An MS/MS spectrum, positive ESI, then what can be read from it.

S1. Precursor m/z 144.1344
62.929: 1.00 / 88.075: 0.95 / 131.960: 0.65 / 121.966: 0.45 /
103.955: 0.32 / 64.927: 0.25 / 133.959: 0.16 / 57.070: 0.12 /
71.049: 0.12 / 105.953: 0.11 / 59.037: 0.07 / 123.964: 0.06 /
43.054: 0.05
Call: Unassigned. Elutes at 13.7 min.

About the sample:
Sample origin: Mus musculus
MS platform: impact II
This injection: method: reversed-phase C18, positive mode, Impact II QTOF
Study: Analysis of dietary 13C6 isotope tracing through untargeted metabolomics - Reversephasepositive part
Tags: Kidney
